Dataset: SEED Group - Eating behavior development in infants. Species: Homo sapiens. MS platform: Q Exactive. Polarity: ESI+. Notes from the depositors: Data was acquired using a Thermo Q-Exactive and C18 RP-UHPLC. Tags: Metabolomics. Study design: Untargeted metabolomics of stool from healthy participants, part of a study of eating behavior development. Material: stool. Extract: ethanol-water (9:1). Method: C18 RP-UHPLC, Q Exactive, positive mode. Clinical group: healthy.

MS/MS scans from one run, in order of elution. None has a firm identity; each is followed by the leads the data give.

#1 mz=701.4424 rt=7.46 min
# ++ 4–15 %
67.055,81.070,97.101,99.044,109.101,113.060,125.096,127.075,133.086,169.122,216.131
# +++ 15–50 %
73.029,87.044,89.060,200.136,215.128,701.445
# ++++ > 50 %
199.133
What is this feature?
Ion C35H66NaO12+, likely [M+Na]+ of C35H66O12; structure open. This ion alone may not settle the call. (p = 0.75).
Assigned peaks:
m/z 701.445 C35H66NaO12+ precursor
m/z 215.128 C11H19O4+
m/z 199.133 C11H19O3+
m/z 169.122 C10H17O2+
m/z 127.075 C7H11O2+
m/z 125.096 C8H13O+
m/z 113.060 C6H9O2+
m/z 109.101 C8H13+
m/z 99.044 C5H7O2+
m/z 97.101 C7H13+
m/z 89.060 C4H9O2+
m/z 87.044 C4H7O2+
m/z 81.070 C6H9+
m/z 73.029 C3H5O2+
m/z 67.055 C5H7+

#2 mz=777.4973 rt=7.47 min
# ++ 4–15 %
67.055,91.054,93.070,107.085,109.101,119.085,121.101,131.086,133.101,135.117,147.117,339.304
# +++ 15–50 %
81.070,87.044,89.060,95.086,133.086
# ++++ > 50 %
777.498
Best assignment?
[M+Na]+ of C38H74O14; a weak lead is CCCCCCCC(=O)OCCOCCOCCOCCOCCOCCOCCOCCOCCOCCOCCOC(=O)CCCCCCC or something close to it. This ion alone may not settle the call. (p = 0.51).
Assigned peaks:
m/z 777.498 C38H74NaO14+ precursor
m/z 339.304 C25H39+
m/z 147.117 C11H15+
m/z 135.117 C10H15+
m/z 131.086 C10H11+
m/z 121.101 C9H13+
m/z 119.085 C9H11+
m/z 109.101 C8H13+
m/z 107.085 C8H11+
m/z 95.086 C7H11+
m/z 93.070 C7H9+
m/z 91.054 C7H7+
m/z 89.060 C4H9O2+
m/z 87.044 C4H7O2+
m/z 81.070 C6H9+
m/z 67.055 C5H7+

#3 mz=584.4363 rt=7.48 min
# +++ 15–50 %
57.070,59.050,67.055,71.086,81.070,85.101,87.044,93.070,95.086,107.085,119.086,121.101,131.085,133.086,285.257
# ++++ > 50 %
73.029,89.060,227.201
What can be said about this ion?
Ion C29H62NO10+, likely [M+NH4]+ of C29H58O10; structure open. Likely class: Carboxylic acids and derivatives. A better scan would help confirm this. (p = 0.85).
Assigned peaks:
m/z 285.257 C21H33+
m/z 227.201 C14H27O2+
m/z 131.085 C10H11+
m/z 121.101 C9H13+
m/z 119.086 C9H11+
m/z 107.085 C8H11+
m/z 95.086 C7H11+
m/z 93.070 C7H9+
m/z 89.060 C4H9O2+
m/z 87.044 C4H7O2+
m/z 85.101 C6H13+
m/z 81.070 C6H9+
m/z 73.029 C3H5O2+
m/z 71.086 C5H11+
m/z 67.055 C5H7+
m/z 59.050 C3H7O+
m/z 57.070 C4H9+
Chance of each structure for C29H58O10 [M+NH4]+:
CCCCCCCCCCCCCOCCOCCOCCOCCOCCOCCOCCOCC(=O)O: 33%
something else: 67%

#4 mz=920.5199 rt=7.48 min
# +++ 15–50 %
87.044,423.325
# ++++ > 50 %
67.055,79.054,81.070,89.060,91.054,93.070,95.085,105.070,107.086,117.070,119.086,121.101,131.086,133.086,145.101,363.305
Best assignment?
Tentative composition C45H78NO18+. (p = 0.56).
Assigned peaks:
m/z 423.325 C29H43O2+
m/z 363.305 C27H39+
m/z 145.101 C11H13+
m/z 131.086 C10H11+
m/z 121.101 C9H13+
m/z 119.086 C9H11+
m/z 117.070 C9H9+
m/z 107.086 C8H11+
m/z 105.070 C8H9+
m/z 95.085 C7H11+
m/z 93.070 C7H9+
m/z 91.054 C7H7+
m/z 89.060 C4H9O2+
m/z 87.044 C4H7O2+
m/z 81.070 C6H9+
m/z 79.054 C6H7+
m/z 67.055 C5H7+

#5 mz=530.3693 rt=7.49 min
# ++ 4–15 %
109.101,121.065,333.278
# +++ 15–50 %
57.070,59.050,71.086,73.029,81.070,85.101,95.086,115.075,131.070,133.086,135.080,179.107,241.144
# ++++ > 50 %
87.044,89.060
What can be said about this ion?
Tentative composition C28H52NO8+. (p = 0.51).
Assigned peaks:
m/z 333.278 C22H37O2+
m/z 241.144 C13H21O4+
m/z 179.107 C11H15O2+
m/z 135.080 C9H11O+
m/z 131.070 C6H11O3+
m/z 121.065 C8H9O+
m/z 115.075 C6H11O2+
m/z 109.101 C8H13+
m/z 95.086 C7H11+
m/z 87.044 C4H7O2+
m/z 85.101 C6H13+
m/z 81.070 C6H9+
m/z 73.029 C3H5O2+
m/z 71.086 C5H11+
m/z 59.050 C3H7O+
m/z 57.070 C4H9+

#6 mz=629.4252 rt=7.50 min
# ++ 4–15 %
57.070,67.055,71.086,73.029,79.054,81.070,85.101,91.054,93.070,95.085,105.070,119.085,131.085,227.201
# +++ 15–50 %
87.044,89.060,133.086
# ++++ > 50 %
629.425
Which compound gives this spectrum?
Tentative composition C32H62NaO10+. This ion alone may not settle the call. (p = 0.65).
Assigned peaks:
m/z 629.425 C32H62NaO10+ precursor
m/z 227.201 C14H27O2+
m/z 131.085 C10H11+
m/z 119.085 C9H11+
m/z 105.070 C8H9+
m/z 95.085 C7H11+
m/z 93.070 C7H9+
m/z 91.054 C7H7+
m/z 89.060 C4H9O2+
m/z 87.044 C4H7O2+
m/z 85.101 C6H13+
m/z 81.070 C6H9+
m/z 79.054 C6H7+
m/z 73.029 C3H5O2+
m/z 71.086 C5H11+
m/z 67.055 C5H7+
m/z 57.070 C4H9+

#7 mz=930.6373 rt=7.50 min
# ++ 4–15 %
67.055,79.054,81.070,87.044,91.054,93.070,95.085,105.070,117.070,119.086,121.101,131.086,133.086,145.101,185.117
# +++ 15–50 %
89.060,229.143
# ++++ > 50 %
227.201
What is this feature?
Ion C46H92NO17+, likely [M+NH4]+ of C46H88O17; structure open. (p = 0.71).
Assigned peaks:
m/z 229.143 C12H21O4+
m/z 227.201 C14H27O2+
m/z 185.117 C10H17O3+
m/z 145.101 C11H13+
m/z 131.086 C10H11+
m/z 121.101 C9H13+
m/z 119.086 C9H11+
m/z 117.070 C9H9+
m/z 105.070 C8H9+
m/z 95.085 C7H11+
m/z 93.070 C7H9+
m/z 91.054 C7H7+
m/z 89.060 C4H9O2+
m/z 87.044 C4H7O2+
m/z 81.070 C6H9+
m/z 79.054 C6H7+
m/z 67.055 C5H7+
Chance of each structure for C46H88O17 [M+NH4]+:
CCCCCCCCCCCC(=O)OCCOCCOCCOCCOCCOCCOCCOCCOCCOCCOCCOCCOC(=O)CCCCCCCCC(=O)O (in silico): 21%
something else: 79%

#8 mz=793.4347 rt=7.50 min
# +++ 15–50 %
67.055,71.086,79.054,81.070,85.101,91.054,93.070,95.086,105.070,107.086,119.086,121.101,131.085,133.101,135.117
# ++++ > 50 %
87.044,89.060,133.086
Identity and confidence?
By mass alone: 135.117 C10H15+, 131.085 C10H11+, 121.101 C9H13+, 119.086 C9H11+, 107.086 C8H11+, 105.070 C8H9+, 95.086 C7H11+, 93.070 C7H9+, 91.054 C7H7+, 89.060 C4H9O2+, 87.044 C4H7O2+, 85.101 C6H13+, 81.070 C6H9+, 79.054 C6H7+, 71.086 C5H11+, 67.055 C5H7+. Possible markers: 91.054 (benzyl or tropylium), 89.060 (polyethylene glycol unit).
